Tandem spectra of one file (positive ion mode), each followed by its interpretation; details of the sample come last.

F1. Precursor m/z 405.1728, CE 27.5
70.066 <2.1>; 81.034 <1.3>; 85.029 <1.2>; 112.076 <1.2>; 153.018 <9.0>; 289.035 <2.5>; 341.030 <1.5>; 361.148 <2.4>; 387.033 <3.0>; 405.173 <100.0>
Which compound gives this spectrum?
Low-mass fragments fit 112.076 C6H10NO+, 85.029 C4H5O2+, 81.034 C5H5O+, 70.066 C4H8N+. Possible markers: 70.066 (proline immonium). No confident formula. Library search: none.

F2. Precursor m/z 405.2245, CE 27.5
67.055 <0.6> [C5H7+]; 79.055 <0.5> [C6H7+]; 93.071 <0.8> [C7H9+]; 99.081 <0.7> [C6H11O+]; 104.993 <0.5>; 251.286 <0.5>; 331.266 <0.8>; 387.213 <0.6>; 405.224 <100.0> [C21H34NaO6+ (precursor)]
Which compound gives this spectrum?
Tentative composition C21H34NaO6+. Confidence 0.80.
Structure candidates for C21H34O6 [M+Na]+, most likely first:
  Eganoprost, COC(=O)CCCC=CCC1C(=O)CC(O)C1C=CC(O)CCCC(C)O (0.14)
  CCC(O)CCC(O)C=CC1C(O)CC(=O)C1CC=CCCCC(=O)OC (0.06)
  something else (0.80)

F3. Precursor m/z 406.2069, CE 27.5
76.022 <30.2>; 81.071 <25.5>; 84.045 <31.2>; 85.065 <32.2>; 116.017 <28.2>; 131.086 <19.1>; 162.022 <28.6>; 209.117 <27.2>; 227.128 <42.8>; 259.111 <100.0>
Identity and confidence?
The ion is C18H32NO9+.

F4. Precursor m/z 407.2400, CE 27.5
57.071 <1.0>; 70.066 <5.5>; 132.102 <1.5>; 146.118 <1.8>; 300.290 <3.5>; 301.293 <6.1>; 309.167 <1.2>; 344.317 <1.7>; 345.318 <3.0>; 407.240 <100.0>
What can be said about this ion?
Low-mass fragments fit 146.118 C7H16NO2+, 132.102 C6H14NO2+, 70.066 C4H8N+. Possible markers: 70.066 (proline immonium). No confident formula. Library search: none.

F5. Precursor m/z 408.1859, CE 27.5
123.044 <4.1> [C7H7O2+]; 167.070 <100.0> [C9H11O3+]; 168.074 <3.1>; 181.086 <3.5>; 193.086 <2.9>; 211.096 <13.6> [C11H15O4+]; 229.107 <7.7> [C11H17O5+]
Annotation?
Tentatively COc1cc(CC(O)CO)cc(OC)c1OC1OC(CO)C(O)C(O)C1O or a related isomer (C17H26O10, [M+NH4]+). Confidence 0.53.
Structure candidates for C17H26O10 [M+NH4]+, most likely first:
  COc1cc(CC(O)CO)cc(OC)c1OC1OC(CO)C(O)C(O)C1O (0.53)
  Todatriol glucoside, COc1cc(CC(O)COC2OC(CO)C(O)C(O)C2O)cc(O)c1OC (0.10)
  COc1cc(CC(O)COC2OC(CO)C(O)C(O)C2O)cc(OC)c1O (0.06)
  something else (0.31)

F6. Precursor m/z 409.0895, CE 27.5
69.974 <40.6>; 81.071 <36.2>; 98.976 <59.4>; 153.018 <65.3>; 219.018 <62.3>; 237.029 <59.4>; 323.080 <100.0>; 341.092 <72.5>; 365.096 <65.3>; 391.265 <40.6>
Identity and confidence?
Tentative composition C20H18NaO8+.

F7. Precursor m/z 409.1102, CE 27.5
67.055 <1.4> [C5H7+]; 81.071 <1.0> [C6H9+]; 85.029 <1.1> [C4H5O2+]; 127.039 <1.3> [C6H7O3+]; 143.994 <1.0>; 153.018 <6.6> [C7H5O4+]; 227.054 <2.6> [C10H11O6+]; 233.078 <10.1> [C11H14NaO4+]; 275.089 <1.8> [C13H16NaO5+]; 409.110 <100.0> [C17H22NaO10+ (precursor)]
Annotation?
C17H22NaO10+; most likely C17H22O10 as [M+Na]+. No structure assigned. Confidence 0.76.

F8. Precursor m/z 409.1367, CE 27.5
91.055 <4.9>; 116.050 <19.5> [C8H6N+]; 131.073 <20.6> [C9H9N+•]; 132.081 <9.9> [C9H10N+]; 134.060 <7.0> [C8H8NO+]; 145.026 <38.4> [C7H4F3+ from *c1cccc(C(F)(F)F)c1]; 146.060 <9.2> [C9H8NO+]; 173.032 <7.4> [C7H4F3N2+]; 186.052 <100.0> [C9H7F3N+ from *N=C(C)c1cccc(C(F)(F)F)c1]; 206.081 <21.7> [C11H12NO3+ from *Cc1ccccc1C(=NOC)C(=O)OC]
What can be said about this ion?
Likely Trifloxystrobin, CON=C(C(=O)OC)c1ccccc1CON=C(C)c1cccc(C(F)(F)F)c1 (C20H19F3N2O4, [M+H]+). Likely class: Benzene and substituted derivatives. Confidence 0.79.
Structure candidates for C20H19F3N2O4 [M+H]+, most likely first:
  Trifloxystrobin, CON=C(C(=O)OC)c1ccccc1CON=C(C)c1cccc(C(F)(F)F)c1 (0.79)
  something else (0.21)

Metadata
Study organism: Stachyurus yunnanensis
Acquired on: Q Exactive
Title: Reference metabolome of Stachyurus yunnanensis, several tissues, redundant spectra removed
